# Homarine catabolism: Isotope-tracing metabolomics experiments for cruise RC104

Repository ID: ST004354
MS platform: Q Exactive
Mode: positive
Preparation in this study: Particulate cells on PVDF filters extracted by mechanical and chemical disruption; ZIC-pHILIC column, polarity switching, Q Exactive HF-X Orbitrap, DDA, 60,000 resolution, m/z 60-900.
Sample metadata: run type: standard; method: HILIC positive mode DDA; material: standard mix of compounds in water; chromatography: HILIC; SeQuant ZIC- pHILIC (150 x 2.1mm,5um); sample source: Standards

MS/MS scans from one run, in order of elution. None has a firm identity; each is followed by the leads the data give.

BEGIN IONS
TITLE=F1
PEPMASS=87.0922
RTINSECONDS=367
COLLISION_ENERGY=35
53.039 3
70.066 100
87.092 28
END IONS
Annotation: Likely formula C4H10N2 ([M+H]+, ion C4H11N2+).
Peak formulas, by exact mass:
m/z 70.066 C4H8N+ (NH3 lost)
m/z 87.092 precursor
Candidates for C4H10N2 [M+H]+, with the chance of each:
2-methylprop-1-ene-1,1-diamine, CC(C)=C(N)N: 0.11
1-imino-2-methylpropan-2-amine, CC(C)(N)C=N: 0.04
but-3-ene-1,1-diamine, C=CCC(N)N: 0.04
2-(methylideneamino)propan-2-amine, C=NC(C)(C)N: 0.04
pyrrolidin-3-amine, NC1CCNC1: 0.03
not listed: 0.74

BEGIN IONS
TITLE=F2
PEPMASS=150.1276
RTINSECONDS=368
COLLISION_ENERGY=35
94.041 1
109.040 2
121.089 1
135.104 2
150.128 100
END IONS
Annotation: Ion formula C10H16N+; adduct and structure open.

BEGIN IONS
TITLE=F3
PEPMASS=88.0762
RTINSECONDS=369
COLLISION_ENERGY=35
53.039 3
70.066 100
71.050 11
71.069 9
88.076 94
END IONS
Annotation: Neutral losses: NH3 to 71.050, H2O to 70.066. No formula scored well. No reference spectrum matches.

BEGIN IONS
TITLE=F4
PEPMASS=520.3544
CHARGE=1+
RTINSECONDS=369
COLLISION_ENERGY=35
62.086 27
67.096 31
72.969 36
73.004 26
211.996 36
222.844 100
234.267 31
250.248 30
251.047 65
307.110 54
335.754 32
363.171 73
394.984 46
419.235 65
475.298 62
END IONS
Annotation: Best ion formula, uncertain: C30H51NO4P+. A better scan would help confirm this. Some main peaks are unassigned, so the spectrum may be mixed.

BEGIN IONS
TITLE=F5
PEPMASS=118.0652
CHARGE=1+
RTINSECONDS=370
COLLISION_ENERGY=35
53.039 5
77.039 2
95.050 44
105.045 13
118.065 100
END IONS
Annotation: Best ion formula, uncertain: C8H8N+.

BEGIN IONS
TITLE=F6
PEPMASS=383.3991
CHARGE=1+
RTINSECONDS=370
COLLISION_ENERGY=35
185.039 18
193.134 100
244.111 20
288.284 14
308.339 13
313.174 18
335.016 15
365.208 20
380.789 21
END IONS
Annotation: Ranked ion formulas (unconfirmed): C24H51N2O+, score 0.35. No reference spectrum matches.

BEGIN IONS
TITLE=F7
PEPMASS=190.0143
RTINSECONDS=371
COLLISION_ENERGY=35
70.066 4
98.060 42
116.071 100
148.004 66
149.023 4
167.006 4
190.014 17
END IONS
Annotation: Neutral losses: C2H2O to 148.004. No formula scored well. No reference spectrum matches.

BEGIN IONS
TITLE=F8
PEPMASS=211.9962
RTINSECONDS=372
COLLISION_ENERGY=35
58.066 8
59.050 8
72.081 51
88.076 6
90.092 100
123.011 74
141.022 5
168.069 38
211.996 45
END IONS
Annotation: No formula scored well. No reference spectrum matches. The spectrum may be mixed.

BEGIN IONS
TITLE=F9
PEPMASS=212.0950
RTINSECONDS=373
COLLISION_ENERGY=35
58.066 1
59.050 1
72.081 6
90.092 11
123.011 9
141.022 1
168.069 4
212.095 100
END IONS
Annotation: Ion formula C7H18NO4S+; adduct and structure open.
Peak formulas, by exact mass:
m/z 58.066 C3H8N+ (C4H10O4S lost)
m/z 59.050 C3H7O+ (C4H11NO3S lost)
m/z 72.081 C4H10N+ (C3H8O4S lost)
m/z 90.092 C4H12NO+ (C3H6O3S lost)
m/z 123.011 C3H7O3S+ (C4H11NO lost)
m/z 141.022 C3H9O4S+ (C4H9N lost)
m/z 168.069 C5H14NO3S+ (C2H4O lost)
m/z 212.095 precursor
Candidates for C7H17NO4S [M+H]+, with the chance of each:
C[N+](C)(CCO)CCCS(=O)(=O)[O-]: 0.30
not listed: 0.70

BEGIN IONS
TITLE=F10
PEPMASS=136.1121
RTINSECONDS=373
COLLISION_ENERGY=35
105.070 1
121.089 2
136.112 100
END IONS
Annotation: Ion formula C9H14N+; adduct and structure open. A better scan would help confirm this.
Peak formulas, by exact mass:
m/z 105.070 C8H9+ (CH5N lost)
m/z 121.089 C8H11N+•
m/z 136.112 precursor

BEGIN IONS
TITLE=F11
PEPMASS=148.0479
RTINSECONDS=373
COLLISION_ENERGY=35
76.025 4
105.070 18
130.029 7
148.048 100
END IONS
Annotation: Ion formula C5H7N3NaO+; adduct and structure open. This ion alone may not settle the call.

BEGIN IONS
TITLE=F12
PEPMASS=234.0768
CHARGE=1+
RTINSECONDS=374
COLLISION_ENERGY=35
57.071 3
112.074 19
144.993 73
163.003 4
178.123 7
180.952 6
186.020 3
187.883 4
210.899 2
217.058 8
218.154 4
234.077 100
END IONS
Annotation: Tentatively C[N+](C)(CCO)CCCS(=O)(=O)[O-] (C7H17NO4S, [M+Na]+).
Peak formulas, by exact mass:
m/z 57.071 C4H9+ (C3H8NNaO4S lost)
m/z 112.074 C4H11NNaO+ (C3H6O3S lost)
m/z 144.993 C3H6NaO3S+ (C4H11NO lost)
m/z 163.003 C3H8NaO4S+ (C4H9N lost)
m/z 234.077 precursor
Candidates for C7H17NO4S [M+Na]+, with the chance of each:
C[N+](C)(CCO)CCCS(=O)(=O)[O-]: 0.54
not listed: 0.46

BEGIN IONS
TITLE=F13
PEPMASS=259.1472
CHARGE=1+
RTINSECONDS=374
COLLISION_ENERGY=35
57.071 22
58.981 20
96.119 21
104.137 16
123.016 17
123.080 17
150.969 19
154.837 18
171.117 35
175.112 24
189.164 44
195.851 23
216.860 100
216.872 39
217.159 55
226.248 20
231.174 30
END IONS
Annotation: Fragments with one fitting formula: 171.117 C13H15+, 123.080 C8H11O+. No formula scored well. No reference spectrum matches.

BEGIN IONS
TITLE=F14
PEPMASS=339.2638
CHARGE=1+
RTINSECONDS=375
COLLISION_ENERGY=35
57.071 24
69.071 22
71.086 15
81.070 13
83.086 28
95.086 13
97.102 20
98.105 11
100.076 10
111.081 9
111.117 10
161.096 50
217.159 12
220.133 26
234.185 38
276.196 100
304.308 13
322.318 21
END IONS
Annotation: Fragments with one fitting formula: 161.096 C11H13O+, 111.117 C8H15+, 111.081 C7H11O+, 100.076 C5H10NO+, 97.102 C7H13+, 95.086 C7H11+, 83.086 C6H11+, 81.070 C6H9+. No formula scored well. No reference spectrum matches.

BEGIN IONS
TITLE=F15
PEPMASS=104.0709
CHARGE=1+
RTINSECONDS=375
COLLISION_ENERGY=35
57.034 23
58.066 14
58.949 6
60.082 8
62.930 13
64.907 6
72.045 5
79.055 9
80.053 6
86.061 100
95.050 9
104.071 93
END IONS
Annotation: Likely 3-aminoisobutanoic acid, CC(CN)C(=O)O (C4H9NO2, [M+H]+).
Peak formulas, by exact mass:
m/z 57.034 C3H5O+ (CH5NO lost)
m/z 58.066 C3H8N+ (CH2O2 lost)
m/z 60.082 C3H10N+ (CO2 lost)
m/z 72.045 C3H6NO+ (CH4O lost)
m/z 86.061 C4H8NO+ (H2O lost)
m/z 104.071 precursor
Candidates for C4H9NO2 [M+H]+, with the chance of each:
3-aminoisobutanoic acid, CC(CN)C(=O)O: 0.77
not listed: 0.23

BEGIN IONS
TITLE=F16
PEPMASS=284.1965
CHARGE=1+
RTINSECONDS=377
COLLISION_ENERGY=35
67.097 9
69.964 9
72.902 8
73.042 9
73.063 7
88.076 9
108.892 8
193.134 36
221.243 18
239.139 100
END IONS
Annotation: Best ion formula, uncertain: C14H26N3O3+. A better scan would help confirm this.
Peak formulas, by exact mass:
m/z 88.076 C4H10NO+ (C10H16N2O2 lost)
m/z 193.134 C11H17N2O+ (C3H9NO2 lost)
m/z 239.139 C12H19N2O3+ (C2H7N lost)

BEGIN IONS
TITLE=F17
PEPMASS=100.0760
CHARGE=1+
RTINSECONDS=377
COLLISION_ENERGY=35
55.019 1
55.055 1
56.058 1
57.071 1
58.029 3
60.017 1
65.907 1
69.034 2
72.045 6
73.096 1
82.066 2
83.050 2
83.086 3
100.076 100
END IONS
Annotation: Likely formula C5H9NO ([M+H]+, ion C5H10NO+).
Peak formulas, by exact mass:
m/z 55.019 C3H3O+ (C2H7N lost)
m/z 55.055 C4H7+ (CH3NO lost)
m/z 57.071 C4H9+ (HNCO lost)
m/z 58.029 C2H4NO+ (C3H6 lost)
m/z 69.034 C4H5O+ (CH5N lost)
m/z 72.045 C3H6NO+ (C2H4 lost)
m/z 82.066 C5H8N+ (H2O lost)
m/z 83.050 C5H7O+ (NH3 lost)
m/z 100.076 precursor
Candidates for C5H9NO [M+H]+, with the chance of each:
Butyl isocyanate, CCCCN=C=O: 0.16
4-ethylazetidin-2-one, CCC1CC(=O)N1: 0.07
not listed: 0.77

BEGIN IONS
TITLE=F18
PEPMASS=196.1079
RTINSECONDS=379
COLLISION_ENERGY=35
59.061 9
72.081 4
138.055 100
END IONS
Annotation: Best ion formula, uncertain: C9H14N3O2+.
Peak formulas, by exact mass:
m/z 59.061 C2H7N2+ (C7H7NO2 lost)
m/z 138.055 C7H8NO2+ (C2H6N2 lost)

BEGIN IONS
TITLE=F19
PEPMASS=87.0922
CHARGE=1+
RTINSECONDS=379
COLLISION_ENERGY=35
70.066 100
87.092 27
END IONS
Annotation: Likely formula C4H10N2 ([M+H]+, ion C4H11N2+).
Peak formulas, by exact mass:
m/z 70.066 C4H8N+ (NH3 lost)
m/z 87.092 precursor
Candidates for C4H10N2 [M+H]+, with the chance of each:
2-methylprop-1-ene-1,1-diamine, CC(C)=C(N)N: 0.11
1-imino-2-methylpropan-2-amine, CC(C)(N)C=N: 0.04
but-3-ene-1,1-diamine, C=CCC(N)N: 0.04
2-(methylideneamino)propan-2-amine, C=NC(C)(C)N: 0.04
pyrrolidin-3-amine, NC1CCNC1: 0.03
not listed: 0.74

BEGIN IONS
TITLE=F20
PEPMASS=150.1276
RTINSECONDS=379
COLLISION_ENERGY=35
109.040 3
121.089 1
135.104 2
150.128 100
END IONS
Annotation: Ion formula C10H16N+; adduct and structure open.
Peak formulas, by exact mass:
m/z 121.089 C8H11N+•
m/z 135.104 C9H13N+•
m/z 150.128 precursor

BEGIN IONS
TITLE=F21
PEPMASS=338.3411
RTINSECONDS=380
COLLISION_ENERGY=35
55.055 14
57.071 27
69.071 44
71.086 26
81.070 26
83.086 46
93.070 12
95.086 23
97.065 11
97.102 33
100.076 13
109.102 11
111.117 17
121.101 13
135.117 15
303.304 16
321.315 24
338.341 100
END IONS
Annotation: Likely formula C22H43NO ([M+H]+, ion C22H44NO+).
Peak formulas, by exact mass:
m/z 55.055 C4H7+
m/z 57.071 C4H9+
m/z 69.071 C5H9+
m/z 71.086 C5H11+
m/z 81.070 C6H9+
m/z 83.086 C6H11+
m/z 93.070 C7H9+
m/z 95.086 C7H11+
m/z 97.065 C6H9O+
m/z 97.102 C7H13+
m/z 100.076 C5H10NO+
m/z 109.102 C8H13+
m/z 111.117 C8H15+
m/z 121.101 C9H13+
m/z 135.117 C10H15+
m/z 321.315 C22H41O+ (NH3 lost)
m/z 338.341 precursor

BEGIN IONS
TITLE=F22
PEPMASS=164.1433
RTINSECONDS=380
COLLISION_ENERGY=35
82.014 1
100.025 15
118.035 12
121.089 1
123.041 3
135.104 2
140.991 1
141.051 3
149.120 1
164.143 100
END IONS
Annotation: Best ion formula, uncertain: C11H18N+. The spectrum may be mixed.

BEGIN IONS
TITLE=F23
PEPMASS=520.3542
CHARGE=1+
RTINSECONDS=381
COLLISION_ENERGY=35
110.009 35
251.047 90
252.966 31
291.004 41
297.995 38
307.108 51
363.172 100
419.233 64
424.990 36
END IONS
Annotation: Best ion formula, uncertain: C30H51NO4P+. A better scan would help confirm this.

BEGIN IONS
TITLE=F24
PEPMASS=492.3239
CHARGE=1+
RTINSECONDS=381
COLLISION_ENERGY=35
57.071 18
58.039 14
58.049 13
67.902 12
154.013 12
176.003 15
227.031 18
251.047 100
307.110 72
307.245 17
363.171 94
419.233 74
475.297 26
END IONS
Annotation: Likely formula C28H43O4P ([M+NH4]+, ion C28H47NO4P+).

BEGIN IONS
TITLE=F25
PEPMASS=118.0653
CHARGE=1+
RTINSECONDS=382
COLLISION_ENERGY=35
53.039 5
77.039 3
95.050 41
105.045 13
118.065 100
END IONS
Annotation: Best ion formula, uncertain: C8H8N+.
